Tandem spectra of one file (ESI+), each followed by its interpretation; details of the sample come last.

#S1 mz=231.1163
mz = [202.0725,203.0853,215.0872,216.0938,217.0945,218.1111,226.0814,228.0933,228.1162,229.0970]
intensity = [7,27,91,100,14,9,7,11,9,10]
label = ["","C16H11+ (C2H4 lost)","","C17H12+•","","","","","",""]
Call: Best ion formula, uncertain: C18H15+. May be an in-source fragment. Eluted at 7.6 min.

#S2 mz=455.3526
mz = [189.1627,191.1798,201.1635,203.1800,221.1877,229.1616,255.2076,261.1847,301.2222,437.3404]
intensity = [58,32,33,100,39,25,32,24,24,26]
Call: Ion formula C30H47O3+; adduct and structure open. Much of the strong signal is not assigned to this ion. Eluted at 7.6 min.

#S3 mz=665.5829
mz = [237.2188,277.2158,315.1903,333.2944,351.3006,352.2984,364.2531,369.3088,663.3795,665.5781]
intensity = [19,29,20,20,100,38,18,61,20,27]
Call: Best ion formula, uncertain: C40H77N2O5+. Eluted at 7.8 min.

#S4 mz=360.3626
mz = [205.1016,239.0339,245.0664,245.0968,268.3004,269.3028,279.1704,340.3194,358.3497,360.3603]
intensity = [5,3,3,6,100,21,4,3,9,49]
label = ["","","","","C18H38N+ (C7H8 lost)","","","","","C25H46N+ precursor"]
Call: [M]+ of C25H46N; a weak lead is Cetalkonium, CCCCCCCCCCCCCCCC[N+](C)(C)Cc1ccccc1 or something close to it. Likely class: Benzene and substituted derivatives. Eluted at 7.8 min.
Structure candidates for C25H46N [M]+, most likely first: Cetalkonium, CCCCCCCCCCCCCCCC[N+](C)(C)Cc1ccccc1, p=62%; benzyl-diethyl-tetradecylazanium, CCCCCCCCCCCCCC[N+](CC)(CC)Cc1ccccc1, p=3%; other, p=35%

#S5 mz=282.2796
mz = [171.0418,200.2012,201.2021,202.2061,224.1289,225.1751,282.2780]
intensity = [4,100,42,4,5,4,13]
label = ["","C12H26NO+ (C6H10 lost)","","","","","C18H36NO+ precursor"]
Call: Ion formula C18H36NO+; adduct and structure open. A better scan would help confirm this. Eluted at 7.8 min.

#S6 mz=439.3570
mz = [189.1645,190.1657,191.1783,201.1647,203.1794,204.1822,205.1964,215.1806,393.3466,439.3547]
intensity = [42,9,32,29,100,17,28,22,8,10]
label = ["C14H21+","","C14H23+","","C15H23+","","","","","C30H47O2+ precursor"]
Call: Ion formula C30H47O2+; adduct and structure open. A better scan would help confirm this. Eluted at 7.9 min.

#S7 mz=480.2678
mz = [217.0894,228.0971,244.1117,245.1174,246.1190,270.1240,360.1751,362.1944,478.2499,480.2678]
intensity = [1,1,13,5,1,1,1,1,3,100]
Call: Tentative formulas, best first: C22H39N3NaO7+, score 0.09. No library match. Eluted at 8.0 min.

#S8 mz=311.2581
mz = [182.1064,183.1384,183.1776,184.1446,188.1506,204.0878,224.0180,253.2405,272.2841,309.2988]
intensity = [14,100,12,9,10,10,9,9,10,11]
label = ["","C11H19O2+","","","","","","","",""]
Call: Best ion formula, uncertain: C19H35O3+. Eluted at 8.1 min.
Structure candidates for C19H34O3 [M+H]+, most likely first: 5-heptyl-4-oct-1-en-3-yloxyoxolan-2-one, C=CC(CCCCC)OC1CC(=O)OC1CCCCCCC, p=17%; other, p=83%

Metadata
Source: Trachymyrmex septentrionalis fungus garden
Instrument: maXis
Method: C18 reversed phase, ESI, maXis Q-TOF
Extract: dichloromethane/methanol
Material: fungus garden
Data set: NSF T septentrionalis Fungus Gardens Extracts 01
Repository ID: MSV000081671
